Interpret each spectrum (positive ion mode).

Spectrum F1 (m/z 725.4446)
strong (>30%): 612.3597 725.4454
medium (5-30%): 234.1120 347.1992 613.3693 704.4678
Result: Ion formula probably C38H62N4NaO8+. Retention 6.4 min.
Peak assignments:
234.1120 C13H16NO3+
725.4454 precursor
Chance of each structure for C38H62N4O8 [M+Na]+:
C#CCCCC1OC(=O)C(C(C)C)N(C)C(=O)C2CCCN2C(=O)C(C(C)CC)OC(=O)C(C(C)CC)NC(=O)C(C(C)CC)NC(=O)C1C (in silico): 0.10
veraguamide D, C#CCCCC1OC(=O)C(C(C)CC)N(C)C(=O)C2CCCN2C(=O)C(C(C)CC)OC(=O)C(C(C)C)N(C)C(=O)C(C(C)C)N=C(O)C1C: 0.06
C#CCCCC1OC(=O)C(C(C)CC)N(C)C(=O)C2CCCN2C(=O)C(C(C)C)OC(=O)C(C(C)CC)N(C)C(=O)C(C(C)C)NC(=O)C1C: 0.03
none of these: 0.81

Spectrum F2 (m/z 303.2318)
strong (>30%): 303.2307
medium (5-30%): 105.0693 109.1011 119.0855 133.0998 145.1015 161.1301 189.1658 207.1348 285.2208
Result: The ion is C20H31O2+. Retention 7.4 min.
Peak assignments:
105.0693 C8H9+
109.1011 C8H13+
119.0855 C9H11+
145.1015 C11H13+
285.2208 C20H29O+ (loss of H2O)
303.2307 precursor

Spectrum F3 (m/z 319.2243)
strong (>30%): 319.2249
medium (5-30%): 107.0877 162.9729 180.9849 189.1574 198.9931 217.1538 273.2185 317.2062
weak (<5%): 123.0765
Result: Ion formula probably C18H32NaO3+. A better scan would help confirm this. Retention 6.3 min.

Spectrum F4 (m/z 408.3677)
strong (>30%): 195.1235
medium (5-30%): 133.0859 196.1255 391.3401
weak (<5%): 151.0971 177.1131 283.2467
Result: Ion C22H50NO5+, likely [M+NH4]+ of C22H46O5; structure open. Likely class: Organooxygen compounds. Retention 7.9 min.
Peak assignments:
195.1235 C8H19O5+
391.3401 C22H47O5+ (loss of NH3)
Chance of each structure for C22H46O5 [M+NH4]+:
2-[2-[2-(2-tetradecoxyethoxy)ethoxy]ethoxy]ethanol, CCCCCCCCCCCCCCOCCOCCOCCOCCO: 0.47
CCCCCCCCCCC(C)CCOCCOCCOCCOCCO (in silico): 0.03
none of these: 0.50

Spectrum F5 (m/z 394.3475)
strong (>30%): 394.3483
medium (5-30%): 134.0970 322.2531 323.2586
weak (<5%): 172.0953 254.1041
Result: Tentatively DODPA, CC(C)(C)CC(C)(C)c1ccc(Nc2ccc(C(C)(C)CC(C)(C)C)cc2)cc1 (C28H43N, [M+H]+). Likely class: Benzene and substituted derivatives. Retention 11.0 min.
Peak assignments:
134.0970 C9H12N+
322.2531 C23H32N+ (loss of C5H12)
323.2586 C23H33N+•
394.3483 precursor
Chance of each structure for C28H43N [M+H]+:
DODPA, CC(C)(C)CC(C)(C)c1ccc(Nc2ccc(C(C)(C)CC(C)(C)C)cc2)cc1: 0.68
none of these: 0.32

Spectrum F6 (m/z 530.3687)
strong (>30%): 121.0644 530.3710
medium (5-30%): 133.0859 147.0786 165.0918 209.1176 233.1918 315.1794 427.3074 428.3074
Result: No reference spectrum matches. Formula: undetermined. Fragments with one fitting formula: 165.0918 C10H13O2+. Retention 6.6 min.

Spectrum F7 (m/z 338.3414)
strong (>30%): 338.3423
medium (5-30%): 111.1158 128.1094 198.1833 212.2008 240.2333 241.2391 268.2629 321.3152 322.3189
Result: Tentatively the lipid FA 22:1 amide (C22H43NO, [M+H]+). Retention 10.0 min.
Peak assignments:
111.1158 C8H15+
212.2008 C13H26NO+
240.2333 C15H30NO+ (loss of C7H14)
268.2629 C17H34NO+ (loss of C5H10)
321.3152 C22H41O+ (loss of NH3)
338.3423 precursor

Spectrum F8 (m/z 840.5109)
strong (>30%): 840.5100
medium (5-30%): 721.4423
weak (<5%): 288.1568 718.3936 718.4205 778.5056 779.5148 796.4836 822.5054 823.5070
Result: Ion C43H71N5NaO10+, likely [M+Na]+ of C43H71N5O10; structure open. Retention 7.0 min.
Peak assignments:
778.5056 C42H69N5NaO7+ (loss of CH2O3)
823.5070 C43H70N5NaO9+•
840.5100 precursor

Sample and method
Species: Cyanobacteria
Mass spectrometer: maXis
Data set: Cyanobacteria Plate 32 33 34
Repository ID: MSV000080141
